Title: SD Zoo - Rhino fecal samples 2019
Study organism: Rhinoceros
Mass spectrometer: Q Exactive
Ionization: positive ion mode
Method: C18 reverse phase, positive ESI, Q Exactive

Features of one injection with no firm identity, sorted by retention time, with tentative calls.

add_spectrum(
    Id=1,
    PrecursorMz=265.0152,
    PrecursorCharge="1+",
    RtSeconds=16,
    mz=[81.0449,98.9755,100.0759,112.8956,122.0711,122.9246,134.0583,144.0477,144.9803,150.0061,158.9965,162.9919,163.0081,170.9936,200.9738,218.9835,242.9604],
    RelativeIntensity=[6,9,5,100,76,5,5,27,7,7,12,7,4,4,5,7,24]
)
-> Formula: undetermined. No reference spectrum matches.

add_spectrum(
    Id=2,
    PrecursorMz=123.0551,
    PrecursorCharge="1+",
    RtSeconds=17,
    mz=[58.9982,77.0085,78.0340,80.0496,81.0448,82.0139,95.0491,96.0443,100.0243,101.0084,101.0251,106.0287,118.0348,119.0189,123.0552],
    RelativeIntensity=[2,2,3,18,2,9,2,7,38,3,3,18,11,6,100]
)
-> Likely Nicotinamide, NC(=O)c1cccnc1 (C6H6N2O, [M+H]+).

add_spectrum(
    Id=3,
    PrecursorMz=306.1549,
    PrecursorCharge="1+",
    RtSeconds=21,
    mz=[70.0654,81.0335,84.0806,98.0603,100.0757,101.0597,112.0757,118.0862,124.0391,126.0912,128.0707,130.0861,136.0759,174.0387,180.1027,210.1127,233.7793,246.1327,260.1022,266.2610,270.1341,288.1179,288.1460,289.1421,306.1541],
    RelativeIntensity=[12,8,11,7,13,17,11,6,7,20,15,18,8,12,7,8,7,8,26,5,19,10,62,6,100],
    label=["C4H8N+","C5H5O+","C5H10N+","C5H8NO+","C5H10NO+","C5H9O2+","C6H10NO+","C5H12NO2+","C6H6NO2+","C7H12NO+","C6H10NO2+","C6H12NO2+","C8H10NO+","C6H8NO5+","C10H14NO2+","C11H16NO3+","","C11H20NO5+","","","C13H20NO5+","","","","C13H24NO7+ (precursor)"]
)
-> Composition C13H24NO7+; not identified further. Estimated probability 0.98.

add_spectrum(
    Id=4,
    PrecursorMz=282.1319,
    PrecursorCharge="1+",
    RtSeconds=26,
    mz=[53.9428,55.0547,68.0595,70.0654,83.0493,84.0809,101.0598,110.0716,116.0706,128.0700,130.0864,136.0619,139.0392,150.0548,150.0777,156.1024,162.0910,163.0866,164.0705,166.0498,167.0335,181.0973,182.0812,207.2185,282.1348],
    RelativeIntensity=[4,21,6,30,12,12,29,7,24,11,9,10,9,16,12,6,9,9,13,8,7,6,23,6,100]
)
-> By mass alone: 162.0910 C10H12NO+, 156.1024 C8H14NO2+, 150.0777 C6H8N5+, 139.0392 C7H7O3+, 136.0619 C5H6N5+, 130.0864 C6H12NO2+, 116.0706 C5H10NO2+, 110.0716 C5H8N3+, 101.0598 C5H9O2+, 84.0809 C5H10N+, 83.0493 C5H7O+, 70.0654 C4H8N+, 55.0547 C4H7+. Commonly read as 136.0619 (protonated adenine), 110.0716 (histidine immonium), 84.0809 (lysine or pipecolate immonium), though other structures fit. Formula: undetermined. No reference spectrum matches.

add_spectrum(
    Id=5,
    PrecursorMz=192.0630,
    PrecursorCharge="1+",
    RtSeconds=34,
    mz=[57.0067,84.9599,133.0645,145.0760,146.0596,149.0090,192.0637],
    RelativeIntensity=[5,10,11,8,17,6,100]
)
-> Composition C8H11NNaO3+; not identified further. Another ion of the same compound would help confirm this.

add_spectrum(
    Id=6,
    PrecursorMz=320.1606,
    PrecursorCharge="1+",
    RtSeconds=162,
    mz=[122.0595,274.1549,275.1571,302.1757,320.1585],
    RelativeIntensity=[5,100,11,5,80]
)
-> Mass differences fit CH2O2 to 274.1549. Ranked ion formulas (unconfirmed): C16H22N3O4+, score 0.93. Top candidate: [M+H]+ of C16H21N3O4. Under C16H22N3O4+: assigned ions: 274.1549 C15H20N3O2+, 122.0595 C7H8NO+. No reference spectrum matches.

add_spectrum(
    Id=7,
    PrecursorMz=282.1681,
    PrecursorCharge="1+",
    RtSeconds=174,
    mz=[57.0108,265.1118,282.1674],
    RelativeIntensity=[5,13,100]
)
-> Best ion formula, uncertain: C13H25NNaO4+. Another ion of the same compound would help confirm this.

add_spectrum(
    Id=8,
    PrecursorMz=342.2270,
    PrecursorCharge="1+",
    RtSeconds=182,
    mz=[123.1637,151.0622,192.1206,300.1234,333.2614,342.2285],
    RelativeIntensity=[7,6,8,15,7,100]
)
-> Best ion formula, uncertain: C18H32NO5+. A better scan would help confirm this.

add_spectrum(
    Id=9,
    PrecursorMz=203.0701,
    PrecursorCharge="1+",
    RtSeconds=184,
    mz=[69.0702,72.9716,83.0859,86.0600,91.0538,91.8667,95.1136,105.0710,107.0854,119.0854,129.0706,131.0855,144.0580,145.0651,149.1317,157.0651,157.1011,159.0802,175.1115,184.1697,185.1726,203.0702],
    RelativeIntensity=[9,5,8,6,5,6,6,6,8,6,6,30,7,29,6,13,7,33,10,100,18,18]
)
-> Composition C12H11O3+; not identified further.

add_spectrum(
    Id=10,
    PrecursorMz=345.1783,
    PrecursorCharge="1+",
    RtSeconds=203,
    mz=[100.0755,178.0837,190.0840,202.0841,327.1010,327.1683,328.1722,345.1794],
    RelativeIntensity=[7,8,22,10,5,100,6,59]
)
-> Mass differences fit H2O to 327.1683. By mass alone: 100.0755 C5H10NO+. Ranked ion formulas (unconfirmed): C17H26N2NaO4+, score 0.26. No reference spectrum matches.

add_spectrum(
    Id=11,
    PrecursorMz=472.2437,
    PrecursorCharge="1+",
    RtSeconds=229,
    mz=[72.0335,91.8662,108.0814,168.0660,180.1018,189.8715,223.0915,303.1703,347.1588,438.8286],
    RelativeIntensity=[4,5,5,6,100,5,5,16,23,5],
    label=["","","C7H10N+","C8H10NO3+","C10H14NO2+","","C7H15N2O6+","C17H23N2O3+","",""]
)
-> Best ion formula, uncertain: C25H34N3O6+. Another ion of the same compound would help confirm this. Estimated probability 0.86.

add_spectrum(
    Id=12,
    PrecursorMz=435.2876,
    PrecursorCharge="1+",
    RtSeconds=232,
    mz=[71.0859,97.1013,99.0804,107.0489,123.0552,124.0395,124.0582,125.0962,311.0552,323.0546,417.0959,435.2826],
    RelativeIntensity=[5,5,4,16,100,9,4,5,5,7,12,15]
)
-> Best ion formula, uncertain: C27H40NaO3+. Another ion of the same compound would help confirm this. Some main peaks are unassigned, so the spectrum may be mixed.

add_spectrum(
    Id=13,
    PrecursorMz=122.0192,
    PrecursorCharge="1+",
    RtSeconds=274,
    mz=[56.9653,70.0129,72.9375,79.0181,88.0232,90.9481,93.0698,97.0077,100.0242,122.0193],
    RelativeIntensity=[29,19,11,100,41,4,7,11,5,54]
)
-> Formula: undetermined. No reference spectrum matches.
